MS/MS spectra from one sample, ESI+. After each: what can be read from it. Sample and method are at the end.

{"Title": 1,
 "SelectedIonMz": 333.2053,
 "peaks": {"81.070": [15, "C6H9+"],"93.070": [14, "C7H9+"],"95.086": [18, "C7H11+"],"107.085": [15, "C8H11+"],"135.081": [14, "C9H11O+"],"189.127": [13, "C13H17O+"],"235.094": 27,"287.200": [15, "C19H27O2+"],"315.196": [17, "C20H27O3+"],"333.206": [100, "precursor"]}}
-> Ion formula C20H29O4+; adduct and structure open. Retention 4.1 min.

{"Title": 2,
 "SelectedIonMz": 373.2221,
 "peaks": {"83.086": [29, "C6H11+"],"107.085": [35, "C8H11+"],"133.101": 22,"145.101": 20,"147.117": 27,"159.117": [24, "C12H15+"],"161.132": [20, "C12H17+"],"199.148": [25, "C15H19+"],"261.185": [59, "C17H25O2+"],"355.263": 100}}
-> Tentative composition C19H33O7+. Another ion of the same compound would help confirm this. Retention 4.2 min.

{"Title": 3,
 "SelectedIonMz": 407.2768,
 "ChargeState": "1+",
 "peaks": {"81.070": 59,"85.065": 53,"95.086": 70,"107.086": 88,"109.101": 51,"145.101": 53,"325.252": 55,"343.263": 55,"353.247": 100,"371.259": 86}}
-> Fragments with one fitting formula: 109.101 C8H13+, 107.086 C8H11+, 95.086 C7H11+, 85.065 C5H9O+, 81.070 C6H9+. Retention 4.2 min.

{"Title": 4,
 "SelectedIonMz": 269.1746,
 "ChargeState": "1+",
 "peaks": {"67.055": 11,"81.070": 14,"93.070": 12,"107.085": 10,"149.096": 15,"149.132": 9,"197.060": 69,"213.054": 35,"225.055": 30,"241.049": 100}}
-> Ion formula C15H25O4+; adduct and structure open. A better scan would help confirm this. Retention 4.2 min.

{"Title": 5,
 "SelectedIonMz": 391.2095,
 "peaks": {"81.070": [8, "C6H9+"],"93.070": [6, "C7H9+"],"95.086": [8, "C7H11+"],"107.085": [12, "C8H11+"],"121.101": 7,"159.117": [6, "C12H15+"],"337.244": 16,"355.256": 21,"373.265": 11,"391.208": [100, "precursor"]}}
-> Tentative composition C20H32NaO6+. Retention 4.2 min.

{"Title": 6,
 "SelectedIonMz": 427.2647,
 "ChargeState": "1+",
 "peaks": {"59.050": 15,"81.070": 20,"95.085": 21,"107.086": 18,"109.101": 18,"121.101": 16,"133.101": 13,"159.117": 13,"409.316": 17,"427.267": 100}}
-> Fragments with one fitting formula: 159.117 C12H15+, 109.101 C8H13+, 107.086 C8H11+, 95.085 C7H11+, 81.070 C6H9+, 59.050 C3H7O+. Ranked ion formulas (unconfirmed): C18H39N2O9+ 0.17. Retention 4.2 min.

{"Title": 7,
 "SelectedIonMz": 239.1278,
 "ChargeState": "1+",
 "peaks": {"67.055": [38, "C5H7+"],"91.054": [40, "C7H7+"],"105.033": [100, "C7H5O+"],"109.101": [44, "C8H13+"],"119.085": [40, "C9H11+"],"133.101": 45,"163.075": [78, "C10H11O2+"],"183.117": 51,"197.133": 44,"221.154": 49}}
-> Likely formula C13H18O4 ([M+H]+, ion C13H19O4+). Retention 4.2 min.

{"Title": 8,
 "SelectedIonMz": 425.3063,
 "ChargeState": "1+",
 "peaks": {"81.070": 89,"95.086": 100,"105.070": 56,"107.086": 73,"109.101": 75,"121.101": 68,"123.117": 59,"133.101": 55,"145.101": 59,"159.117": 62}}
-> Ranked ion formulas (unconfirmed): C28H41O3+ 0.84. Assuming C28H41O3+: fragment formulas: 159.117 C12H15+, 123.117 C9H15+, 109.101 C8H13+, 107.086 C8H11+, 105.070 C8H9+, 95.086 C7H11+, 81.070 C6H9+. Retention 4.3 min.

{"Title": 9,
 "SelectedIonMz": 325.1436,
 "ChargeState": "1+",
 "peaks": {"81.070": [42, "C6H9+"],"95.086": [44, "C7H11+"],"107.049": [100, "C7H7O+"],"133.065": [70, "C9H9O+"],"147.080": [32, "C10H11O+"],"153.054": [57, "C8H9O3+"],"177.054": [55, "C10H9O3+"],"178.062": [53, "C10H10O3+•"],"191.070": [34, "C11H11O3+"],"325.143": [75, "precursor"]}}
-> Tentative composition C20H21O4+. Retention 4.3 min.

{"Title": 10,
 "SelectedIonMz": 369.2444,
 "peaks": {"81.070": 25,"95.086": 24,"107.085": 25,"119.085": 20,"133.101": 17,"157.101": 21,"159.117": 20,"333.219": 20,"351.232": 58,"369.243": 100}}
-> Fragments with one fitting formula: 159.117 C12H15+, 157.101 C12H13+, 119.085 C9H11+, 107.085 C8H11+, 95.086 C7H11+, 81.070 C6H9+. Retention 4.3 min.

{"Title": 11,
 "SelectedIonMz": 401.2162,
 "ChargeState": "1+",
 "peaks": {"55.055": [31, "C4H7+"],"83.086": [100, "C6H11+"],"97.101": [56, "C7H13+"],"107.085": [14, "C8H11+"],"111.080": [41, "C7H11O+"],"125.096": [59, "C8H13O+"],"157.086": [15, "C8H13O3+"],"175.096": [40, "C8H15O4+"],"189.112": [33, "C9H17O4+"],"401.217": [29, "precursor"]}}
-> Tentative composition C20H33O8+. Retention 4.4 min.

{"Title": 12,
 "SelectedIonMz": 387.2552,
 "peaks": {"55.055": [40, "C4H7+"],"67.055": [13, "C5H7+"],"79.054": [24, "C6H7+"],"81.070": [15, "C6H9+"],"83.086": [32, "C6H11+"],"97.101": [96, "C7H13+"],"107.085": [32, "C8H11+"],"125.096": [100, "C8H13O+"],"189.112": [57, "C9H17O4+"],"369.242": [17, "C24H33O3+"]}}
-> Tentative composition C24H35O4+. Retention 4.4 min.

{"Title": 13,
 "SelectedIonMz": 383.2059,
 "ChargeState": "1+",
 "peaks": {"55.055": [31, "C4H7+"],"83.086": [100, "C6H11+"],"95.086": [35, "C7H11+"],"97.101": [67, "C7H13+"],"111.080": [49, "C7H11O+"],"125.096": [83, "C8H13O+"],"157.086": [35, "C8H13O3+"],"175.096": [62, "C8H15O4+"],"189.112": [64, "C9H17O4+"],"383.205": [88, "precursor"]}}
-> Tentative composition C20H31O7+. A better scan would help confirm this. Retention 4.4 min.

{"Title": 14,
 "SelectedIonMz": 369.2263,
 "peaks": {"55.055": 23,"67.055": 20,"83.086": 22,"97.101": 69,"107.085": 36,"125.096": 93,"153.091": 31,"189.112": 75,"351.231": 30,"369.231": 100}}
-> Fragments with one fitting formula: 153.091 C9H13O2+, 125.096 C8H13O+, 107.085 C8H11+, 97.101 C7H13+, 83.086 C6H11+, 67.055 C5H7+, 55.055 C4H7+. Ranked ion formulas (unconfirmed): C20H33O6+ 0.36. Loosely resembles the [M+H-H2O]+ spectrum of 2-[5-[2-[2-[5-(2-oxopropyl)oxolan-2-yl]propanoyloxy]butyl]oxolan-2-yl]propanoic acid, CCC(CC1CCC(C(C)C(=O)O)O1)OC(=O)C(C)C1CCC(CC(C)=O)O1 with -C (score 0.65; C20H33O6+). Retention 4.4 min.

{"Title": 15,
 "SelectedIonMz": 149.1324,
 "peaks": {"67.055": [11, "C5H7+"],"69.070": [6, "C5H9+"],"79.054": [13, "C6H7+"],"81.070": [29, "C6H9+"],"91.054": [5, "C7H7+"],"93.070": [42, "C7H9+"],"105.033": 100,"107.085": [37, "C8H11+"],"121.101": 19,"149.132": [73, "precursor"]}}
-> Ion formula C11H17+; adduct and structure open. Retention 4.4 min.

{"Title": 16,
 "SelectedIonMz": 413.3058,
 "peaks": {"81.070": [48, "C6H9+"],"95.086": [57, "C7H11+"],"97.101": [52, "C7H13+"],"123.080": [100, "C8H11O+"],"125.096": [54, "C8H13O+"],"141.091": [26, "C8H13O2+"],"189.112": 38,"227.128": 50,"395.295": [35, "C27H39O2+"],"413.305": [45, "precursor"]}}
-> Ion formula C27H41O3+; adduct and structure open. A better scan would help confirm this. Retention 4.4 min.
Structure candidates, most likely first: Calcipotriol, C=C1C(=CC=C2CCCC3(C)C2CCC3C(C)C=CC(O)C2CC2)CC(O)CC1O as [M+H]+, p=0.30; CC=C1C(=O)C2(C)C(CCC3(C)C(C(C)CCC(=O)O)CCC32)C2(C)CCC(O)CC12 as [M+H-H2O]+, p=0.03; 3alpha,12alpha-Dihydroxy-7-oxo-5beta-cholestan-26-oic acid, CC(CCCC(C)C1CCC2C3C(=O)CC4CC(O)CCC4(C)C3CC(O)C12C)C(=O)O as [M+H-2H2O]+, p=0.03; other, p=0.64

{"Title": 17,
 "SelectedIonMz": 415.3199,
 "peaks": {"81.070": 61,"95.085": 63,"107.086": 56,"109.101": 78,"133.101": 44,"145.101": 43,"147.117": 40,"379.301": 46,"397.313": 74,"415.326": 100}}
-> Fragments with one fitting formula: 109.101 C8H13+, 107.086 C8H11+, 95.085 C7H11+, 81.070 C6H9+. Retention 4.4 min.

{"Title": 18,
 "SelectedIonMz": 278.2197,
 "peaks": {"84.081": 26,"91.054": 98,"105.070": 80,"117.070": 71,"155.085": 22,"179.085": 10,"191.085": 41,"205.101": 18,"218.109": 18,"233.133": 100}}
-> Fragments with one fitting formula: 84.081 C5H10N+. Commonly read as 84.081 (lysine or pipecolate immonium), though other structures fit. Retention 4.4 min.

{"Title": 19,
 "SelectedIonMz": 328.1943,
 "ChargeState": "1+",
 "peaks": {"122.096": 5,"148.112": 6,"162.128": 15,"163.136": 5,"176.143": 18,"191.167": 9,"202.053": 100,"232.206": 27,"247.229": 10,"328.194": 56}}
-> Ranked ion formulas (unconfirmed): C17H30NO3S+ 0.88. If right, neutral C17H29NO3S, [M+H]+. Assuming C17H30NO3S+: main product ions: 232.206 C16H26N+, 202.053 C8H12NO3S+, 176.143 C12H18N+, 162.128 C11H16N+, 148.112 C10H14N+, 122.096 C8H12N+. Retention 4.4 min.

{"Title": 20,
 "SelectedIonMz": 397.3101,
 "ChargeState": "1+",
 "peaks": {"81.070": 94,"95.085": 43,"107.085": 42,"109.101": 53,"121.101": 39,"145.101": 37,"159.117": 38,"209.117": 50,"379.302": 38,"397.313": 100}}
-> Fragments with one fitting formula: 159.117 C12H15+, 109.101 C8H13+, 107.085 C8H11+, 95.085 C7H11+, 81.070 C6H9+. Retention 4.5 min.

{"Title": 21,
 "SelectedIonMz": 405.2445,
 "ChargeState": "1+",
 "peaks": {"81.070": [74, "C6H9+"],"95.086": [74, "C7H11+"],"105.070": [48, "C8H9+"],"107.086": [68, "C8H11+"],"109.101": [48, "C8H13+"],"157.101": [86, "C12H13+"],"209.133": 49,"351.232": [66, "C21H32FO3+"],"369.242": 100,"387.252": 84}}
-> Likely formula C21H34F2O5 ([M+H]+, ion C21H35F2O5+). Retention 4.5 min.
Structure candidates for C21H34F2O5 [M+H]+, most likely first: cobiprostone, CCC(C)CC(F)(F)C1(O)CCC2C(CC(=O)C2CCCCCCC(=O)O)O1, p=0.46; other, p=0.54

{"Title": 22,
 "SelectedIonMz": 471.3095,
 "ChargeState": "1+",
 "peaks": {"81.070": [50, "C6H9+"],"93.070": [54, "C7H9+"],"97.101": [85, "C7H13+"],"107.085": [65, "C8H11+"],"121.101": 61,"125.096": [100, "C8H13O+"],"135.117": 50,"145.101": 64,"163.112": [55, "C11H15O+"],"227.127": [51, "C12H19O4+"]}}
-> Tentative composition C29H43O5+. A better scan would help confirm this. Retention 4.5 min.

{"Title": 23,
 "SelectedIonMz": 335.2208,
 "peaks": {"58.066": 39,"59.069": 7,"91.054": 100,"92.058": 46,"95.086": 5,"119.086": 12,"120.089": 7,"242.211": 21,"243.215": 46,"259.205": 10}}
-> Likely formula C20H30O4 ([M+H]+, ion C20H31O4+). Retention 4.5 min.

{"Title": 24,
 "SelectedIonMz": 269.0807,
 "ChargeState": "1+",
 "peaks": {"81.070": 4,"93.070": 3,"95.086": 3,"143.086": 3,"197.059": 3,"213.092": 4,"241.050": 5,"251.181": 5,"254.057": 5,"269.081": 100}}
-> [M+H]+ of C16H12O4; probably Formononetin, COc1ccc(-c2coc3cc(O)ccc3c2=O)cc1 or a near isomer. Retention 4.6 min.

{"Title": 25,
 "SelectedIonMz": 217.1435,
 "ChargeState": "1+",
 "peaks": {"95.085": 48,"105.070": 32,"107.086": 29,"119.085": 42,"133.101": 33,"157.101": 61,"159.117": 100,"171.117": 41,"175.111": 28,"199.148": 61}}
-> Likely formula C11H20O4 ([M+H]+, ion C11H21O4+). Retention 4.6 min.

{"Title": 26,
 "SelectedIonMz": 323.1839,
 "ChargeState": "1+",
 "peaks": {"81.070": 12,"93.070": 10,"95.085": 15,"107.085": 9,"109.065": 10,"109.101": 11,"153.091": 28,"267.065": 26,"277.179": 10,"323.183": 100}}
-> Losses from the precursor: CH2O2 to 277.179. Fragments with one fitting formula: 109.101 C8H13+, 109.065 C7H9O+, 107.085 C8H11+, 95.085 C7H11+, 93.070 C7H9+, 81.070 C6H9+. Retention 4.6 min.

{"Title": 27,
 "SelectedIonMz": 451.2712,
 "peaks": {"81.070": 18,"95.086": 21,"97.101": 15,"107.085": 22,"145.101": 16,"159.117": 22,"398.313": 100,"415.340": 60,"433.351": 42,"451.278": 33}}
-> Fragments with one fitting formula: 159.117 C12H15+, 107.085 C8H11+, 97.101 C7H13+, 95.086 C7H11+, 81.070 C6H9+. Retention 4.6 min.

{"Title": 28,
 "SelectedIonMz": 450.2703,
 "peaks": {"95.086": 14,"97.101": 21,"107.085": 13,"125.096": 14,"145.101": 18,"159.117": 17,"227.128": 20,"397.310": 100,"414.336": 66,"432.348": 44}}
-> Ion formula C21H40NO9+; adduct and structure open. A better scan would help confirm this. Retention 4.6 min.

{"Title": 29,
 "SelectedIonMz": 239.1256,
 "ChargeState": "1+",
 "peaks": {"81.070": [39, "C6H9+"],"93.070": [35, "C7H9+"],"95.085": [56, "C7H11+"],"109.065": [36, "C7H9O+"],"109.101": [37, "C8H13+"],"119.085": [40, "C9H11+"],"183.117": 35,"197.133": 33,"221.153": 47,"239.124": [100, "precursor"]}}
-> Tentative composition C11H20NaO4+. A better scan would help confirm this. Retention 4.6 min.

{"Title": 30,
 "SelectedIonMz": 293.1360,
 "peaks": {"81.070": [26, "C6H9+"],"93.070": [20, "C7H9+"],"95.049": [18, "C6H7O+"],"95.086": [28, "C7H11+"],"107.085": [21, "C8H11+"],"109.101": [18, "C8H13+"],"127.112": [18, "C8H15O+"],"151.112": [26, "C10H15O+"],"275.200": 35,"293.136": [100, "precursor"]}}
-> Tentative composition C14H22NaO5+. Retention 4.6 min.

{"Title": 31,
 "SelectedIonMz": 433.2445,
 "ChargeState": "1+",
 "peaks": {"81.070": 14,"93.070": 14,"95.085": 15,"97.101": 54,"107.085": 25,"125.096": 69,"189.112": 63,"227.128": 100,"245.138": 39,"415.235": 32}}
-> Likely magnesium adduct ion: MgC18H39N3O5S+. Retention 4.6 min.

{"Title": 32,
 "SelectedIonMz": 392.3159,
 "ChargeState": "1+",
 "peaks": {"81.070": [23, "C6H9+"],"95.086": [24, "C7H11+"],"107.086": [20, "C8H11+"],"109.101": [21, "C8H13+"],"119.085": [21, "C9H11+"],"147.117": 20,"149.133": [18, "C11H17+"],"357.279": [86, "C24H37O2+"],"374.307": 100,"392.317": [23, "precursor"]}}
-> Ion formula C24H42NO3+; adduct and structure open. Likely class: Steroids and steroid derivatives. Retention 4.7 min.

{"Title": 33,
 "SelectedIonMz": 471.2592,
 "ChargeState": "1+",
 "peaks": {"81.070": [41, "C6H9+"],"97.101": [87, "C7H13+"],"107.085": [56, "C8H11+"],"109.101": [44, "C8H13+"],"121.101": 55,"125.096": [96, "C8H13O+"],"163.112": [70, "C11H15O+"],"181.122": [60, "C11H17O2+"],"191.106": [52, "C12H15O2+"],"227.127": [100, "C12H19O4+"]}}
-> Tentative composition C24H39O9+. Retention 4.7 min.

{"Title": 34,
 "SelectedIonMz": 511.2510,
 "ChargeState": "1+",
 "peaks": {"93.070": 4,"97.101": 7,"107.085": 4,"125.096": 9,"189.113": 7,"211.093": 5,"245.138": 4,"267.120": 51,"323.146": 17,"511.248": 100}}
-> Fragments with one fitting formula: 125.096 C8H13O+, 107.085 C8H11+, 97.101 C7H13+, 93.070 C7H9+. Retention 4.7 min.

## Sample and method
Source given for the study: environmental samples
Acquired on: Q Exactive
Study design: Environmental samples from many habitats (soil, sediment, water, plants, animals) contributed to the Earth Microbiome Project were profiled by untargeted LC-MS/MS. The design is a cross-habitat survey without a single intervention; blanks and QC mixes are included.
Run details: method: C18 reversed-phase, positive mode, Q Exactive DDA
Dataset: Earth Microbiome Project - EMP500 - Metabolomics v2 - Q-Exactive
